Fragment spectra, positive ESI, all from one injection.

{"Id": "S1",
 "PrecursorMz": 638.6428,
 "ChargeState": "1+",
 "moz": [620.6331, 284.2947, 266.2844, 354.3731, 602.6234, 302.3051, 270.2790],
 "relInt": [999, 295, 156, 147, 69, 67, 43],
 "assignment": ["C41H82NO2+ loss of H2O", "C18H38NO+", "C18H36N+", "C23H48NO+", "C41H80NO+ loss of 2 H2O", "C18H40NO2+", "C17H36NO+"]}
ID: Probably Cer 41:0;O2, C41H83NO3, as [M+H]+. Estimated probability 0.82. tR 1504 s.

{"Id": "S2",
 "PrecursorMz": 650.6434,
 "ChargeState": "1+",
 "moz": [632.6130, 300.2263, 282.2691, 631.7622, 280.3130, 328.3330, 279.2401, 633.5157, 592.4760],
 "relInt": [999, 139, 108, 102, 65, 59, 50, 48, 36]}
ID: Composition C42H84NO3+; not identified further. This scan alone may not settle the call. tR 1517 s.

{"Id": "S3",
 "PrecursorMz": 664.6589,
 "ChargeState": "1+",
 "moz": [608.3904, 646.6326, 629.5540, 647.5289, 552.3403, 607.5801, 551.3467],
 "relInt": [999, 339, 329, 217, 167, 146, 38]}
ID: Ion formula probably C43H86NO3+. Much of the strong signal is not assigned to this ion. tR 1525 s.

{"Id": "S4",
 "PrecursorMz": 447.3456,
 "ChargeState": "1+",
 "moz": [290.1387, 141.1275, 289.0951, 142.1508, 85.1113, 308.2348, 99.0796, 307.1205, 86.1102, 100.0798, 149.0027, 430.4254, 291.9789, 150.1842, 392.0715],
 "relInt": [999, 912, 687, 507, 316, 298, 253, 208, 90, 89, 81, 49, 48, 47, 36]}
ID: Ion formula probably C28H47O4+. Much of the strong signal is not assigned to this ion. tR 1531 s.

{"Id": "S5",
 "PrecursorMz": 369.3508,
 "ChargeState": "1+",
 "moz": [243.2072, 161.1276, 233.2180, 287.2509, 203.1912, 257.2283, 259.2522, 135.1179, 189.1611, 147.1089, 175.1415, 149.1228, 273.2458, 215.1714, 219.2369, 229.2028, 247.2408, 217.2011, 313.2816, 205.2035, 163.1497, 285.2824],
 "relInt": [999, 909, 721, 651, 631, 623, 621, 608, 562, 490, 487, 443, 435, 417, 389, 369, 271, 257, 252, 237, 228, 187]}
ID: Ion formula probably C27H45+. This scan alone may not settle the call. Much of the strong signal is not assigned to this ion. tR 1536 s.

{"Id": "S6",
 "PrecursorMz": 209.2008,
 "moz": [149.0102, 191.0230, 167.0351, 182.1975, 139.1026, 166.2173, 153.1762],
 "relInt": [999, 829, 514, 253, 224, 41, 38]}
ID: Composition C13H25N2+; not identified further. This scan alone may not settle the call. Much of the strong signal is not assigned to this ion. tR 1537 s.

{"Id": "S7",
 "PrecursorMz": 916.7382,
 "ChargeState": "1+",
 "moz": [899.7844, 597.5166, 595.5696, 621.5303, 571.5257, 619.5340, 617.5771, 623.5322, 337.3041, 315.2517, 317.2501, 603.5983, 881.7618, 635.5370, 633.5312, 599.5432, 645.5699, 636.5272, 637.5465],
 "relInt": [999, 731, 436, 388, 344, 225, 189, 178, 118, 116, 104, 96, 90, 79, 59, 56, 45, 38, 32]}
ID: Ion formula probably C59H98NO6+. This scan alone may not settle the call. tR 1544 s.

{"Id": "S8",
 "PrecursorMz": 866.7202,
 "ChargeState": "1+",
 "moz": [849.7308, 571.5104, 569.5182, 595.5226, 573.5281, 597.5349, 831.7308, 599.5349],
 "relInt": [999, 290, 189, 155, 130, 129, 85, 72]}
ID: Ion formula probably C55H96NO6+. Much of the strong signal is not assigned to this ion. tR 1545 s.

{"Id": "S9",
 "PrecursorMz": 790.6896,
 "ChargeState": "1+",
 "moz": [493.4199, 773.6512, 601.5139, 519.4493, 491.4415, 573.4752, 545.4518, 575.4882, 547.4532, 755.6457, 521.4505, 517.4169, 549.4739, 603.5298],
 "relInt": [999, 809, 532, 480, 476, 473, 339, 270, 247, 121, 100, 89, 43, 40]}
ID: Composition C49H92NO6+; not identified further. tR 1557 s.

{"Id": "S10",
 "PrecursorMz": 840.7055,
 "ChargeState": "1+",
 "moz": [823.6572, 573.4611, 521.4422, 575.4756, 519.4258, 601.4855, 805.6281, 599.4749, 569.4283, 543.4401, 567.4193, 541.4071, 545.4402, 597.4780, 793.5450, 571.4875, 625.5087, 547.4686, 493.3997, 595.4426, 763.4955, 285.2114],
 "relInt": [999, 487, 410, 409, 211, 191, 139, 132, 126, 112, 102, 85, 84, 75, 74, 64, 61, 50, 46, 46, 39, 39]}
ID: Ion formula probably C53H94NO6+. Much of the strong signal is not assigned to this ion. tR 1558 s.

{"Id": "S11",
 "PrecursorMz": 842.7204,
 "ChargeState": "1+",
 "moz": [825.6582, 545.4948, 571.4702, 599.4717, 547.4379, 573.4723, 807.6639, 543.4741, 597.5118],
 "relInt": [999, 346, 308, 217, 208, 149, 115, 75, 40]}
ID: Ion formula probably C53H96NO6+. tR 1564 s.

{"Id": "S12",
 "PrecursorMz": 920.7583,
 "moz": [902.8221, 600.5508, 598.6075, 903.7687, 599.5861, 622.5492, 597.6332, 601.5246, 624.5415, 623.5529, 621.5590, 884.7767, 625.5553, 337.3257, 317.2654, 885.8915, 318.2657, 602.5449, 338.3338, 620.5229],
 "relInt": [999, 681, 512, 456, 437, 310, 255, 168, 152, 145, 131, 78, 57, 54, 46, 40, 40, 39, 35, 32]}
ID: Composition C59H100NO6+; not identified further. The selected precursor is its M+2 isotope peak. tR 1567 s.

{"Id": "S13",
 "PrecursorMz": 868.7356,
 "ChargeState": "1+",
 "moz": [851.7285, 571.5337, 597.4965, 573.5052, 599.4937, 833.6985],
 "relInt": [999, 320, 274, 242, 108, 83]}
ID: Ion formula probably C55H98NO6+. tR 1569 s.

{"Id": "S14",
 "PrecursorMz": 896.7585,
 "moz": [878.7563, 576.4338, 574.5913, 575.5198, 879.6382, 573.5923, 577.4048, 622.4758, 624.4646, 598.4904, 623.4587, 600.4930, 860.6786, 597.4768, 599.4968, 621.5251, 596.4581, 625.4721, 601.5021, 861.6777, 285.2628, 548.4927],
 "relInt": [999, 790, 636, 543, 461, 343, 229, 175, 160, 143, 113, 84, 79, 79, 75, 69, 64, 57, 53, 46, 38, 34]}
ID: Ion formula probably C57H100NO6+. The selected precursor is its M+2 isotope peak. tR 1592 s.

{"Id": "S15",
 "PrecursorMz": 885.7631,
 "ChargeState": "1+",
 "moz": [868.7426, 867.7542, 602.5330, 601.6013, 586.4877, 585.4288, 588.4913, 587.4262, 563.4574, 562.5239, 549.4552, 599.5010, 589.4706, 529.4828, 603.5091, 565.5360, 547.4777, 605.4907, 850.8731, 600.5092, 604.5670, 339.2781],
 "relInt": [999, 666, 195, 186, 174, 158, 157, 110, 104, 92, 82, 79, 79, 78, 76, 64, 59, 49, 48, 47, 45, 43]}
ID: Ion formula probably C55H101N2O6+. Another ion of the same compound would help confirm this. tR 1597 s.

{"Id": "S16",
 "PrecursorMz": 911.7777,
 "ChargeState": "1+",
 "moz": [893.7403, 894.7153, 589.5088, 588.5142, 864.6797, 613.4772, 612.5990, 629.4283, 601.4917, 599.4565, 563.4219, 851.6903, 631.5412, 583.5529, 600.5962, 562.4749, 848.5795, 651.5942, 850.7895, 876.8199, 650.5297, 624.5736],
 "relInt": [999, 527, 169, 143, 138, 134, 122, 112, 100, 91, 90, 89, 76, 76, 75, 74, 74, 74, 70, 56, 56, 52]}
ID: Composition C57H103N2O6+; not identified further. Another ion of the same compound would help confirm this. tR 1599 s.

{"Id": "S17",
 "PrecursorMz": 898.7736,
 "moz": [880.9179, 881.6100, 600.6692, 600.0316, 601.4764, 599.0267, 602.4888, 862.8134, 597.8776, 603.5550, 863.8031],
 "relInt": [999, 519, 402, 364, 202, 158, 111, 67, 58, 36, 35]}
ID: Ion formula probably C57H102NO6+. The selected precursor is its M+2 isotope peak. tR 1601 s.

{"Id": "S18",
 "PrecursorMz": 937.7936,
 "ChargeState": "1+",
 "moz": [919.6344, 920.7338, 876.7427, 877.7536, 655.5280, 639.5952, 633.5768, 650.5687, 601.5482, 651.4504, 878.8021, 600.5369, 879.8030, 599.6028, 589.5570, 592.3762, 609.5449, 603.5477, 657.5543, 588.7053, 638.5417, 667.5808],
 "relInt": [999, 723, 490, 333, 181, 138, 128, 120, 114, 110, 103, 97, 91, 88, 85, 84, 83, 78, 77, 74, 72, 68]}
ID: Ion formula probably C59H105N2O6+. Another ion of the same compound would help confirm this. tR 1601 s.

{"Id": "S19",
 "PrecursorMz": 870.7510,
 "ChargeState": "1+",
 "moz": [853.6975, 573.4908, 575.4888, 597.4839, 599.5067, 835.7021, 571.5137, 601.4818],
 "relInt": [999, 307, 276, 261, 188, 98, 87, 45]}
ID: Ion formula probably C55H100NO6+. tR 1603 s.

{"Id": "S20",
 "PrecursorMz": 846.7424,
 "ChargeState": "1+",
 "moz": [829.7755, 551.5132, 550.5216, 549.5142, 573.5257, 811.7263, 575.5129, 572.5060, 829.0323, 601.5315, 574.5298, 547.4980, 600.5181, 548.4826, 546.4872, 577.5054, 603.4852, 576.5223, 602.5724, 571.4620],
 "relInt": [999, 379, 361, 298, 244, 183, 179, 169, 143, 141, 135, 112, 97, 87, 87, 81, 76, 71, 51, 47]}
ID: Ion formula probably C53H98NO6+. The selected precursor is its M+2 isotope peak. tR 1604 s.

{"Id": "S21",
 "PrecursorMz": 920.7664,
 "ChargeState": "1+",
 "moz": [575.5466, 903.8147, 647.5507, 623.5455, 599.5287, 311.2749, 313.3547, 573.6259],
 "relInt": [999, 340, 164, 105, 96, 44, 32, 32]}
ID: Composition C59H102NO6+; not identified further. This scan alone may not settle the call. tR 1607 s.

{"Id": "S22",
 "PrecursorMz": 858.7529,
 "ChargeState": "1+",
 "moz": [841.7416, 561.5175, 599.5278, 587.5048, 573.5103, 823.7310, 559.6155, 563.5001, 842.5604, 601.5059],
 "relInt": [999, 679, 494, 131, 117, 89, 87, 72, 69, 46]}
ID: Ion formula probably C54H100NO6+. Much of the strong signal is not assigned to this ion. tR 1611 s.

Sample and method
Organism: Homo sapiens
Study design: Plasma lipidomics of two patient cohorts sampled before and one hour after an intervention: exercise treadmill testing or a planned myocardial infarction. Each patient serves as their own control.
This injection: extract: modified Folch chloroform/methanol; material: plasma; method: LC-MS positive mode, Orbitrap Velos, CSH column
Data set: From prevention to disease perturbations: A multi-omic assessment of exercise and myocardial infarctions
